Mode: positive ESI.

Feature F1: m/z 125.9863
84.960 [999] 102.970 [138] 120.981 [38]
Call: Likely calcium adduct ion: CaC3H4NO2+. Energy setting: 10.

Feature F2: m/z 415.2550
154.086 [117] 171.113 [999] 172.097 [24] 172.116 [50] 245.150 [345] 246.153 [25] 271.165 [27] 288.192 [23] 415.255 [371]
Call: C19H35N4O6+; most likely C19H34N4O6 as [M+H]+. No structure assigned. Energy setting: 25.
Assigned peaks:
415.255 precursor
245.150 C11H21N2O4+
171.113 C8H15N2O2+
154.086 C8H12NO2+

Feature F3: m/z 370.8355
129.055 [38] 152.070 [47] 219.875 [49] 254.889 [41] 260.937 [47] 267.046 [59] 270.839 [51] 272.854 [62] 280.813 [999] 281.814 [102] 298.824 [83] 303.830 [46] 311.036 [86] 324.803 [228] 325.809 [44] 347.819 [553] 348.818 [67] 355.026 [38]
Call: Likely inorganic or metal-containing ion. Energy setting: 25.

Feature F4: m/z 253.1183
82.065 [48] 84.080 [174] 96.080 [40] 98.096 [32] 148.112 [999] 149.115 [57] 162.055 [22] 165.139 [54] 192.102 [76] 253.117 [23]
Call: Tentative composition C12H17N2O4+. Energy setting: 20.
Assigned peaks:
253.117 precursor
192.102 C11H14NO2+
165.139 C10H17N2+
148.112 C10H14N+
84.080 C5H10N+
82.065 C5H8N+

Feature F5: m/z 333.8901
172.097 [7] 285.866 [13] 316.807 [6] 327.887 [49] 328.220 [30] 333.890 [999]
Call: Likely inorganic or metal-containing ion. Energy setting: 10.

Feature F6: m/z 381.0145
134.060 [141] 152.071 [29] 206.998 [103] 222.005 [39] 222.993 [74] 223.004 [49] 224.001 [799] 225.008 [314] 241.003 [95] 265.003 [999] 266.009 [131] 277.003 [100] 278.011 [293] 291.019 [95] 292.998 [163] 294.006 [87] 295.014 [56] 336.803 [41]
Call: Likely iron adduct ion: FeC14H15NO8+. Energy setting: 25.

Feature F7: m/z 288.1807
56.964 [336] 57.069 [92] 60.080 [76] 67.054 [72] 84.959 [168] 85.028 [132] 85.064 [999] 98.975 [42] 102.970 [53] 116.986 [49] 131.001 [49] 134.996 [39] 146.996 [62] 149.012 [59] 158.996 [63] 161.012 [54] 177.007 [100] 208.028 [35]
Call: Tentative composition C14H26NO5+. Energy setting: 50.
Assigned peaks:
85.064 C5H9O+
85.028 C4H5O2+
67.054 C5H7+
60.080 C3H10N+
57.069 C4H9+

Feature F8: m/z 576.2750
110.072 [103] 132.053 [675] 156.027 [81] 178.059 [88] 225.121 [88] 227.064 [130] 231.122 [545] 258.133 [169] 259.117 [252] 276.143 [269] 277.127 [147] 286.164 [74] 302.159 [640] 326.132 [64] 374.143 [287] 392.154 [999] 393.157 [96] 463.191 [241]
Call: Tentative composition C24H39N7NaO8+. Energy setting: 50.
Assigned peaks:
463.191 C18H28N6NaO7+
392.154 C15H23N5NaO6+
374.143 C15H21N5NaO5+
326.132 C12H21N3NaO6+
276.143 C11H19N5NaO2+
227.064 C7H12N2NaO5+
225.121 C9H18N2NaO3+
178.059 C6H9N3NaO2+
132.053 C5H7N3Na+
110.072 C5H8N3+

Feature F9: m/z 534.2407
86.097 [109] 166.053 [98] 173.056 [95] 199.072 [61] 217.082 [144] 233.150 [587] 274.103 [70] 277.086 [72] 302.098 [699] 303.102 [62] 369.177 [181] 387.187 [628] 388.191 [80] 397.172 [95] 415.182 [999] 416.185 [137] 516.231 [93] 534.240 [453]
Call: Tentative composition C21H36N5O11+. Energy setting: 20.
Assigned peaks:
534.240 precursor
516.231 C21H34N5O10+
415.182 C17H27N4O8+
397.172 C17H25N4O7+
387.187 C16H27N4O7+
369.177 C16H25N4O6+
302.098 C11H16N3O7+
277.086 C18H13O3+
274.103 C10H16N3O6+
233.150 C10H21N2O4+
217.082 C8H13N2O5+
199.072 C8H11N2O4+
173.056 C6H9N2O4+
86.097 C5H12N+

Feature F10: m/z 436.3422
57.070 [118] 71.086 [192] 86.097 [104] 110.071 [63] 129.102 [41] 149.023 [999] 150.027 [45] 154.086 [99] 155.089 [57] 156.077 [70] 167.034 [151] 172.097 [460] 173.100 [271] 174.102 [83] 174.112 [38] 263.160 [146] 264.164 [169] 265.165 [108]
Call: Tentative composition C26H46NO4+. Energy setting: 30.
Structure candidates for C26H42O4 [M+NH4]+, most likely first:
Diisononyl phthalate, CC(C)CCCCCCOC(=O)c1ccccc1C(=O)OCCCCCCC(C)C 24%
Dinonyl phthalate, CCCCCCCCCOC(=O)c1ccccc1C(=O)OCCCCCCCCC 5%
Octyl decyl phthalate, CCCCCCCCCCOC(=O)c1ccccc1C(=O)OCCCCCCCC 3%
none of these 68%
Assigned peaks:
172.097 C8H14NO3+
167.034 C8H7O4+
154.086 C8H12NO2+
149.023 C8H5O3+
86.097 C5H12N+
71.086 C5H11+
57.070 C4H9+

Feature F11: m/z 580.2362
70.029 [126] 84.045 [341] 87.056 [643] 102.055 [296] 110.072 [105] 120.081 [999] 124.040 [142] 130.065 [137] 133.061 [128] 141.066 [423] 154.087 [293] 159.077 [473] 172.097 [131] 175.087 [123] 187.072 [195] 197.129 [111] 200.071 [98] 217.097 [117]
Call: Tentative composition C24H34N7O10+. Energy setting: 50.
Structure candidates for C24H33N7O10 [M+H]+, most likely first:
CC(NC(=O)C(Cc1ccccc1)NC(=O)CNC(=O)C(CC(N)=O)NC(=O)CNC(=O)C(N)CC(=O)O)C(=O)O 6%
CC(NC(=O)C(N)CC(=O)O)C(=O)NC(CC(N)=O)C(=O)NC(Cc1ccccc1)C(=O)NC(CC(N)=O)C(=O)O (in silico) 5%
none of these 89%
Assigned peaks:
217.097 C12H13N2O2+
200.071 C12H10NO2+
197.129 C10H17N2O2+
187.072 C7H11N2O4+
175.087 C10H11N2O+
172.097 C8H14NO3+
159.077 C6H11N2O3+
154.087 C8H12NO2+
141.066 C6H9N2O2+
133.061 C4H9N2O3+
130.065 C9H8N+
124.040 C6H6NO2+
120.081 C8H10N+
110.072 C5H8N3+
102.055 C4H8NO2+
87.056 C3H7N2O+
84.045 C4H6NO+
70.029 C3H4NO+

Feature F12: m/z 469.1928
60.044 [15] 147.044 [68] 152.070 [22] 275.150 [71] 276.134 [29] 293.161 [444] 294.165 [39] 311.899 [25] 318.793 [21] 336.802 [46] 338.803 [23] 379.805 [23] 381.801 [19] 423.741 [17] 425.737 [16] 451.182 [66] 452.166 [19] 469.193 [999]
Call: Tentative composition C20H29N4O9+. Energy setting: 25.
Assigned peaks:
469.193 precursor
452.166 C20H26N3O9+
451.182 C20H27N4O8+
293.161 C14H21N4O3+
276.134 C14H18N3O3+
275.150 C14H19N4O2+
152.070 C8H10NO2+
147.044 C9H7O2+

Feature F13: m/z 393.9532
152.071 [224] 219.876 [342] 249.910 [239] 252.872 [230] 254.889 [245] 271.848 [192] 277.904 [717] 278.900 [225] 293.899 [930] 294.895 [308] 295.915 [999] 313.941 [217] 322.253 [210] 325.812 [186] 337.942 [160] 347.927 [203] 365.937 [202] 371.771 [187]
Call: Likely inorganic or metal-containing ion. Energy setting: 25.

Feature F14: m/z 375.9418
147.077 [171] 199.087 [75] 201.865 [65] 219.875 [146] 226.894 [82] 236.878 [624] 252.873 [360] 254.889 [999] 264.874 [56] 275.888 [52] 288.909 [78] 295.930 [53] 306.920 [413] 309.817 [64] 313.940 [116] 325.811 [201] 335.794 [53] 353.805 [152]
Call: Likely inorganic or metal-containing ion. Energy setting: 25.

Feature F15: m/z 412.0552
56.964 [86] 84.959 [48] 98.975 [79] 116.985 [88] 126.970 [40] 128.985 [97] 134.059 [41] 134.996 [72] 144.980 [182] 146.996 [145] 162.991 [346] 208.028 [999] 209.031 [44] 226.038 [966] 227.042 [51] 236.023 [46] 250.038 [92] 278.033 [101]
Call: Likely metal adduct ion. Energy setting: 50.

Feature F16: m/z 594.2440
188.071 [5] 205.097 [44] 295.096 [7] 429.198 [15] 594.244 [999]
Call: C23H40N5O11S+; most likely C23H39N5O11S as [M+H]+. No structure assigned. Class: Polypeptides. A better scan would help confirm this. Energy setting: 10.
Assigned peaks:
594.244 precursor
429.198 C18H29N4O8+
205.097 C11H13N2O2+
188.071 C11H10NO2+

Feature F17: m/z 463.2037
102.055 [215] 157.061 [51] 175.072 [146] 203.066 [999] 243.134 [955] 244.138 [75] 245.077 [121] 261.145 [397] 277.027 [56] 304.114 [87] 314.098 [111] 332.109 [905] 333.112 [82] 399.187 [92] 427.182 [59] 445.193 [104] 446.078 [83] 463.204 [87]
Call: C18H31N4O10+; most likely C18H30N4O10 as [M+H]+. No structure assigned. Energy setting: 20.
Structure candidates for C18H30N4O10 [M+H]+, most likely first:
CC(C)CC(NC(=O)C(CCC(=O)O)NC(=O)C(CC(=O)O)NC(=O)C(N)CO)C(=O)O (in silico) 5%
CCC(C)C(NC(=O)C(CCC(=O)O)NC(=O)C(CC(=O)O)NC(=O)C(N)CO)C(=O)O (in silico) 5%
none of these 90%
Assigned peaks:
463.204 precursor
445.193 C18H29N4O9+
427.182 C18H27N4O8+
399.187 C17H27N4O7+
332.109 C12H18N3O8+
314.098 C12H16N3O7+
304.114 C11H18N3O7+
261.145 C11H21N2O5+
245.077 C9H13N2O6+
243.134 C11H19N2O4+
203.066 C7H11N2O5+
175.072 C6H11N2O4+
157.061 C6H9N2O3+
102.055 C4H8NO2+

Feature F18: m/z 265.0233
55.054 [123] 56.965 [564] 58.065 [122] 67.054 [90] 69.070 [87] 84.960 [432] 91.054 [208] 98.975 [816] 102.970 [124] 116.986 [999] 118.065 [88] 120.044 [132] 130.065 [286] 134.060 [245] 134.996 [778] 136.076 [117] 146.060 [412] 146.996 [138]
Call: Likely calcium adduct ion: CaC7H13O8+. A better scan would help confirm this. Energy setting: 50.

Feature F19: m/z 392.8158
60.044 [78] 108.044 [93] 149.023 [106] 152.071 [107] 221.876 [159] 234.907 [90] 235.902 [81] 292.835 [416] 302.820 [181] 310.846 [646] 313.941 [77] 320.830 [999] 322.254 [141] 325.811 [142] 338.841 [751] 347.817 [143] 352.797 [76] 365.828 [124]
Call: Likely inorganic or metal-containing ion. Energy setting: 25.

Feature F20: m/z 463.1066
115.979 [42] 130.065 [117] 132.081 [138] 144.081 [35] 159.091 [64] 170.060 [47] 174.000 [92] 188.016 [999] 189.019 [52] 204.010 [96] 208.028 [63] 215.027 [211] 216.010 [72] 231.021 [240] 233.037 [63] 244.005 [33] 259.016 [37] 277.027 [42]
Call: Tentative composition C23H19N4O5S+. Energy setting: 50.
Structure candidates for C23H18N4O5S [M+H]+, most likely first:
O=C1C2=C(C(=O)c3ncccc31)C1(CS2)NC(=O)N(c2ccc(N3CCOCC3)cc2)C1=O 38%
none of these 62%
Assigned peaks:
277.027 C12H9N2O4S+
233.037 C11H9N2O2S+
231.021 C11H7N2O2S+
215.027 C11H7N2OS+
208.028 C6H10NO5S+
204.010 C10H6NO2S+
159.091 C10H11N2+
132.081 C9H10N+
130.065 C9H8N+

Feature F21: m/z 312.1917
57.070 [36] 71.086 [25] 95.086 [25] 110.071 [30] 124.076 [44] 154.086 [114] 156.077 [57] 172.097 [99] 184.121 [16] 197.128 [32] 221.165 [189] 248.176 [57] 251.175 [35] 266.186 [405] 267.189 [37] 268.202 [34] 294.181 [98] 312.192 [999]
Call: C15H26N3O4+; most likely C15H25N3O4 as [M+H]+. No structure assigned. Energy setting: 25.
Structure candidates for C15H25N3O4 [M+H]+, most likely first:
CCCCCC1OC(O)CC1n1cnc(CC(N)C(=O)O)c1 10%
none of these 90%
Assigned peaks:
312.192 precursor
294.181 C15H24N3O3+
268.202 C14H26N3O2+
266.186 C14H24N3O2+
251.175 C14H23N2O2+
248.176 C14H22N3O+
221.165 C13H21N2O+
197.128 C10H17N2O2+
172.097 C8H14NO3+
156.077 C6H10N3O2+
154.086 C8H12NO2+
124.076 C7H10NO+
110.071 C5H8N3+
95.086 C7H11+
71.086 C5H11+
57.070 C4H9+

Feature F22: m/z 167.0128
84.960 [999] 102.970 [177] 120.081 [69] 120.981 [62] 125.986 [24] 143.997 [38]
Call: Likely inorganic or metal-containing ion. Energy setting: 20.

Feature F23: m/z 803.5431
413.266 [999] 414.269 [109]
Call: Tentative composition C48H76NaO8+. Energy setting: 10.
Assigned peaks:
413.266 C24H38NaO4+

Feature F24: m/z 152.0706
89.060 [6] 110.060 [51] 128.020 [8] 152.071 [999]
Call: C8H10NO2+; most likely C8H9NO2 as [M+H]+. No structure assigned. Energy setting: 10.
Structure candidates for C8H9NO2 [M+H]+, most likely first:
Acetaminophen, CC(=O)Nc1ccc(O)cc1 26%
none of these 74%
Assigned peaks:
152.071 precursor
110.060 C6H8NO+

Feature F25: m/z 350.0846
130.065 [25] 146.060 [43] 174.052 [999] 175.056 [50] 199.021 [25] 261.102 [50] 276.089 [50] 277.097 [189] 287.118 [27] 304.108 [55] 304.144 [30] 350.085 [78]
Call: [M+Na]+ of C14H17NO8; probably Acetaminophen glucuronide, CC(=O)Nc1ccc(OC2OC(C(=O)O)C(O)C(O)C2O)cc1 or a near isomer. Class: Organooxygen compounds. Energy setting: 30.
Structure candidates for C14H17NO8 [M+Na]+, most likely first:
Acetaminophen glucuronide, CC(=O)Nc1ccc(OC2OC(C(=O)O)C(O)C(O)C2O)cc1 85%
none of these 15%
Assigned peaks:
350.085 precursor
174.052 C8H9NNaO2+
146.060 C9H8NO+

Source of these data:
Species named by the depositors: Homo sapiens
Study: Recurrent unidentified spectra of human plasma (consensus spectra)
